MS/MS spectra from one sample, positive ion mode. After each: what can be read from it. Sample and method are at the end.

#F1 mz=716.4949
# +++ (>40%)
617.405 [C36H57O8+ loss of C2H13NO3]
# ++ (10-40%)
125.096 [C8H13O+],247.169 [C16H23O2+],263.165 [C16H23O3+],265.180 [C16H25O3+],331.227 [C21H31O3+],409.259 [C23H37O6+],457.295,461.326,475.305,581.385,599.395 [C36H55O7+],618.408,635.415 [C36H59O9+ loss of C2H11NO2]
Call: Ion formula probably C38H70NO11+. (p = 0.57). Retention time: 7.9 min.
Structure candidates for C38H66O11 [M+NH4]+, most likely first: CCC1(C2OC(C3OC(CO)(OC)C(C)CC3C)CC2C)CCC(C2(C)CCC3(CC(O)C(C)C(C(C)C(OC)C(C)C(=O)OC)O3)O2)O1, p=0.07; CCOC1(CO)OC(C2CC(C)C(C3(CC)CCC(C4(C)CCC5(CC(O)C(C)C(C(C)C(OC)C(C)C(=O)O)O5)O4)O3)O2)C(C)CC1C, p=0.04; something else, p=0.89

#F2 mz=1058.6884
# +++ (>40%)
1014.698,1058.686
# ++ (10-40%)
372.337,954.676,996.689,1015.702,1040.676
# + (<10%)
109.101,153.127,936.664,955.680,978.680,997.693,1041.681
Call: Mass differences fit H2O to 1040.676, CO2 to 1014.698. Formula: undetermined. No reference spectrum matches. Retention time: 7.2 min.

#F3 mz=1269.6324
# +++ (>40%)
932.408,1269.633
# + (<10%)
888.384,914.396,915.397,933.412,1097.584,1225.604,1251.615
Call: Ion C57H90N12NaO19+, likely [M+Na]+ of C57H90N12O19; structure open. (p = 0.74). Retention time: 7.0 min.
Structure candidates for C57H90N12O19 [M+Na]+, most likely first: Glycinocin A, CCC(C)C1NC(=O)C(C(C)O)NC(=O)CNC(=O)C(CC(=O)O)NC(=O)CNC(=O)C(CC(=O)O)NC(=O)CNC(=O)C2CCCCN2C(=O)C(NC(=O)C(CC(=O)O)NC(=O)C=CCCCCCCCCCC(C)C)CNC(=O)C2CCCN2C1=O, p=0.45; something else, p=0.55

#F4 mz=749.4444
# +++ (>40%)
749.443 [C39H66NaO12+ (precursor)]
# ++ (10-40%)
521.309 [C27H46NaO8+]
# + (<10%)
113.060 [C6H9O2+],123.080 [C8H11O+],463.267 [C24H40NaO7+],475.303 [C26H44NaO6+],476.306,493.314,522.311,579.350 [C30H52NaO9+],595.529,607.568,731.432 [C39H64NaO11+ loss of H2O],732.436
Call: Ion formula probably C39H66NaO12+. (p = 0.64). Retention time: 7.5 min.
Structure candidates for C39H66O12 [M+Na]+, most likely first: CC(=CC(C)C(=O)O)CCC(O)CC1OC2(OC(C)(C3CCC(C)(C4OC(C5OC(O)(CO)C(C)CC5C)CC4C)O3)CC2C)C(C)C(O)C1O (in silico), p=0.08; CC1CC(C)C(O)(CO)OC1C1CC(C)C(C2(C)CCC(C3(C)CC(C)C4(OC(CC(O)CCC5(C)OC5C(C)C(=O)O)CC(O)C4C)O3)O2)O1 (in silico), p=0.04; something else, p=0.88

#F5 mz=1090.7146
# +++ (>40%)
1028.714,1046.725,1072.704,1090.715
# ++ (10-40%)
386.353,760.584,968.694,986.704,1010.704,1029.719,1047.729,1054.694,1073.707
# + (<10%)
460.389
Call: Mass differences fit H2O to 1072.704, 2 H2O to 1054.694, CO2 to 1046.725. Formula: undetermined. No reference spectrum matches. Retention time: 6.6 min.

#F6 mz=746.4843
# +++ (>40%)
177.091 [C11H13O2+],195.102 [C11H15O3+]
# ++ (10-40%)
121.101 [C9H13+],123.081 [C8H11O+],149.096 [C10H13O+],153.128 [C10H17O+],159.081 [C11H11O+],161.133 [C12H17+],177.127 [C12H17O+],189.128 [C13H17O+],285.185 [C19H25O2+],303.196 [C19H27O3+],321.206 [C19H29O4+],497.290 [C30H41O6+]
Call: Ion formula probably C42H68NO10+. (p = 0.88). Retention time: 7.3 min.
Structure candidates for C42H64O10 [M+NH4]+, most likely first: CCC(C=CC(=O)C(C)C(O)C(C)C1OC(=O)C=CC=CC(C)C(C(C)C(O)C(C)C(=O)C=CC(CC)C(C)O)OC(=O)C=CC=CC1C)C(C)O, p=0.29; something else, p=0.71

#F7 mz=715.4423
# +++ (>40%)
177.091 [C11H13O2+],195.102 [C11H15O3+]
# ++ (10-40%)
107.086 [C8H11+],109.065 [C7H9O+],119.086 [C9H11+],121.101 [C9H13+],149.096 [C10H13O+],153.128 [C10H17O+],159.081 [C11H11O+],161.133 [C12H17+],163.112 [C11H15O+],177.127 [C12H17O+],189.127 [C13H17O+],207.138 [C13H19O2+]
Call: Ion formula probably C41H63O10+. (p = 0.65). Retention time: 7.2 min.
Structure candidates for C41H62O10 [M+H]+, most likely first: Efomycin L, CCC(C=CC(=O)C(C)C(O)C(C)C1OC(=O)C=CC=CC(C)C(C(C)C(O)C(C)C(=O)C=CC(C)C(C)O)OC(=O)C=CC=CC1C)C(C)O, p=0.20; amphidinolide C, C=C(CCCC)C(O)C(C)=CC=CC1OC(=O)CC2OC(CC2C)C(O)C(O)C(=C)C=C(C)C(C)C(O)CC(=O)C(C)CC(=O)CC2CCC1O2, p=0.03; something else, p=0.77

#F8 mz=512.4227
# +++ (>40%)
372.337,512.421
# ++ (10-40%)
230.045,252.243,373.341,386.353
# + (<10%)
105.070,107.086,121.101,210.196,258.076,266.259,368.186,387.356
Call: By mass alone: 121.101 C9H13+, 107.086 C8H11+. Formula: undetermined. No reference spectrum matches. Retention time: 6.3 min.

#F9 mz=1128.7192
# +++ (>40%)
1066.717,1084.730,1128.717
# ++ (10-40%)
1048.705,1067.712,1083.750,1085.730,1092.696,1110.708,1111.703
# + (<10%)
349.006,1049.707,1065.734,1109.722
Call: Ion C58H102N3O18+, likely [M+H]+ of C58H101N3O18; structure open. Retention time: 7.4 min.

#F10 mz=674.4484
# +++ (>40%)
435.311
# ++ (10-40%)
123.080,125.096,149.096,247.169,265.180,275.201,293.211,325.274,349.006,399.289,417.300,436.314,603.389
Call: By mass alone: 149.096 C10H13O+, 125.096 C8H13O+, 123.080 C8H11O+. Formula: undetermined. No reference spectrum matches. Retention time: 7.4 min.

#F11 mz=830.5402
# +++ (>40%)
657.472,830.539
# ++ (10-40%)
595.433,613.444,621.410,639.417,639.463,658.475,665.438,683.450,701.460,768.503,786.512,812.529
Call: Mass differences fit H2O to 812.529. Formula: undetermined. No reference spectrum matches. Retention time: 6.9 min.

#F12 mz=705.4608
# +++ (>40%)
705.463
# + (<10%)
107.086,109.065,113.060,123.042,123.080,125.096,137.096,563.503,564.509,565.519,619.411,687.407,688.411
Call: By mass alone: 137.096 C9H13O+, 125.096 C8H13O+, 123.080 C8H11O+, 113.060 C6H9O2+, 109.065 C7H9O+, 107.086 C8H11+. Formula: undetermined. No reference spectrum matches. Retention time: 7.8 min.

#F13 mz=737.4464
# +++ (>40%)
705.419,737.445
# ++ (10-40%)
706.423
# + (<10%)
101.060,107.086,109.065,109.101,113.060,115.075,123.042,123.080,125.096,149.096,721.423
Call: Mass differences fit CH4O to 705.419. By mass alone: 125.096 C8H13O+, 123.080 C8H11O+. Tentative formulas, best first: C40H65O12+ (79% of fragment height). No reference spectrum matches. Retention time: 7.6 min.

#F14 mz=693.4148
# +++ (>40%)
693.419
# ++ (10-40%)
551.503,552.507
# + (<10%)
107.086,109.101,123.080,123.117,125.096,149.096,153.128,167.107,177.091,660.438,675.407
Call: Ion formula probably C36H62NaO11+. A better scan would help confirm this. Retention time: 7.6 min.

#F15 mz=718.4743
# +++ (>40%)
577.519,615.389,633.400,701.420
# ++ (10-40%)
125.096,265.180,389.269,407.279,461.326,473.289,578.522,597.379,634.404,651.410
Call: By mass alone: 125.096 C8H13O+. Formula: undetermined. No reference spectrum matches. Retention time: 7.5 min.

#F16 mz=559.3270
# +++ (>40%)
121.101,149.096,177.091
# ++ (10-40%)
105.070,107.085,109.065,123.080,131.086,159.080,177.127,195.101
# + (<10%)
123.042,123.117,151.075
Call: Tentative formulas, best first: C32H47O8+ (96% of fragment height). The first would be C32H46O8 as [M+H]+. Assuming C32H47O8+: assigned ions: 195.101 C11H15O3+, 177.127 C12H17O+, 177.091 C11H13O2+, 159.080 C11H11O+, 151.075 C9H11O2+, 149.096 C10H13O+, 131.086 C10H11+, 123.117 C9H15+, 123.080 C8H11O+, 121.101 C9H13+, 109.065 C7H9O+, 107.085 C8H11+, 105.070 C8H9+. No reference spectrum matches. Retention time: 7.9 min.

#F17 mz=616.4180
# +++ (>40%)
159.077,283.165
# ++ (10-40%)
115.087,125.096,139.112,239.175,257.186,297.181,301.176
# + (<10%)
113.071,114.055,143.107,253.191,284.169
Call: By mass alone: 159.077 C6H11N2O3+, 143.107 C8H15O2+, 139.112 C9H15O+, 125.096 C8H13O+, 115.087 C5H11N2O+, 114.055 C5H8NO2+, 113.071 C5H9N2O+. Formula: undetermined. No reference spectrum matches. Retention time: 7.3 min.

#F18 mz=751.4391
# +++ (>40%)
411.178 [C22H28NaO6+],581.309,751.439 [C42H64NaO10+ (precursor)]
# ++ (10-40%)
412.182,582.312
# + (<10%)
123.080,193.120,452.204,519.271,537.283,595.529,707.411,719.435
Call: [M+Na]+ of C42H64O10, probably CCC(C=CC(=O)C(C)C(O)C(C)C1OC(=O)C=CC=CC(C)C(C(C)C(O)C(C)C(=O)C=CC(CC)C(C)O)OC(=O)C=CC=CC1C)C(C)O. (p = 0.72). Retention time: 7.3 min.
Structure candidates for C42H64O10 [M+Na]+, most likely first: CCC(C=CC(=O)C(C)C(O)C(C)C1OC(=O)C=CC=CC(C)C(C(C)C(O)C(C)C(=O)C=CC(CC)C(C)O)OC(=O)C=CC=CC1C)C(C)O, p=0.72; something else, p=0.28

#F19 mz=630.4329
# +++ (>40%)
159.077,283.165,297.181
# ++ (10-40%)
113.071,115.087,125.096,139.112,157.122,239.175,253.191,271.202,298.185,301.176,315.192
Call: By mass alone: 159.077 C6H11N2O3+, 157.122 C9H17O2+, 139.112 C9H15O+, 125.096 C8H13O+, 115.087 C5H11N2O+, 113.071 C5H9N2O+. Tentative formulas, best first: C32H60N3O9+ (93% of fragment height). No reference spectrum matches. Retention time: 7.5 min.

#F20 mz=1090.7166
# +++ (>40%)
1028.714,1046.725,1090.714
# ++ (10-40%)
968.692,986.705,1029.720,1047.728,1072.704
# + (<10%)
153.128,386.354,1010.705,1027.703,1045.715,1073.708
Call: Mass differences fit H2O to 1072.704, CO2 to 1046.725. By mass alone: 153.128 C10H17O+. Formula: undetermined. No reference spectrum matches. Retention time: 7.0 min.

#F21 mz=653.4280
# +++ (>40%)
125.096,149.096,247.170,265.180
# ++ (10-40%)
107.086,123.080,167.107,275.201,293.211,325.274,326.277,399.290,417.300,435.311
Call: By mass alone: 149.096 C10H13O+, 125.096 C8H13O+, 123.080 C8H11O+, 107.086 C8H11+. Tentative formulas, best first: C35H62N2O7P+ (95% of fragment height); C36H61O10+ (95% of fragment height). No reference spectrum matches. Retention time: 7.6 min.

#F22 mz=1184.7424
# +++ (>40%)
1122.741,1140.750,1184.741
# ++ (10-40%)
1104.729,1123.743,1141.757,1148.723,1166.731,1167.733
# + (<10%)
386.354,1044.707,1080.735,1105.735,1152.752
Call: Mass differences fit H2O to 1166.731, 2 H2O to 1148.723, CO2 to 1140.750. Formula: undetermined. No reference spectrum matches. Retention time: 7.0 min.

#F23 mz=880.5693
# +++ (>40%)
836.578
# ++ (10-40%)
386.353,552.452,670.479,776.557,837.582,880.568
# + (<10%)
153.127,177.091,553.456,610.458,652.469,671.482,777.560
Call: Mass differences fit CO2 to 836.578. By mass alone: 153.127 C10H17O+. Formula: undetermined. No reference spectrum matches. Retention time: 6.7 min.

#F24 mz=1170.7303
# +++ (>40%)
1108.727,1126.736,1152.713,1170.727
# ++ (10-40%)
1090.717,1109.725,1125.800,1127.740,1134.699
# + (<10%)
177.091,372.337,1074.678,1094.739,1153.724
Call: Formula: undetermined. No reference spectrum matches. Retention time: 7.0 min.

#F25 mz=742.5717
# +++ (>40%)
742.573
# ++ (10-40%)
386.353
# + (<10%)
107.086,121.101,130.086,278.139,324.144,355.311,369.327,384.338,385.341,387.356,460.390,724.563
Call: By mass alone: 130.086 C6H12NO2+. Tentative formulas, best first: C44H76N3O6+ (93% of fragment height). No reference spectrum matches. Retention time: 6.2 min.

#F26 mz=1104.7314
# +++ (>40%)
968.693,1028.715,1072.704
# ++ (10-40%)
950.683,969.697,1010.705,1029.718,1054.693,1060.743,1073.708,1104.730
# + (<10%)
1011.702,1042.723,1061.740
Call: Mass differences fit CH4O to 1072.704, CO2 to 1060.743. Formula: undetermined. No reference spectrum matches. Retention time: 7.3 min.

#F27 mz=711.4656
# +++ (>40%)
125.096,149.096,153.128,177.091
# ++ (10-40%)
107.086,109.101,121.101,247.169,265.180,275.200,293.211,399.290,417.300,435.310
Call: By mass alone: 153.128 C10H17O+, 149.096 C10H13O+, 125.096 C8H13O+, 121.101 C9H13+, 109.101 C8H13+, 107.086 C8H11+. Tentative formulas, best first: C39H67O11+ (100% of fragment height). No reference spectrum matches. Retention time: 7.5 min.

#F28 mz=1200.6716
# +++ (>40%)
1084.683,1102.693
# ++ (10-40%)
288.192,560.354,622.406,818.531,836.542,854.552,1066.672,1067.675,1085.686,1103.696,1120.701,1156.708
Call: Mass differences fit H3PO4 to 1102.693. Formula: undetermined. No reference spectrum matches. Retention time: 6.2 min.

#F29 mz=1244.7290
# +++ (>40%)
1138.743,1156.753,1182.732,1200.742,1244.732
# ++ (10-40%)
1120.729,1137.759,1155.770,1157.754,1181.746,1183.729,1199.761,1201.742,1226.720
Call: Mass differences fit H2O to 1226.720, CO2 to 1200.742. Formula: undetermined. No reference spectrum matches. Retention time: 6.2 min.

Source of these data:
Sample origin: Streptomyces sp.
MS platform: Q Exactive
Sample metadata: medium: ISP-2 agar; method: C18 reversed phase, positive mode DDA, Q Exactive; time: 14 days; material: culture extract; extract: methanol
Title: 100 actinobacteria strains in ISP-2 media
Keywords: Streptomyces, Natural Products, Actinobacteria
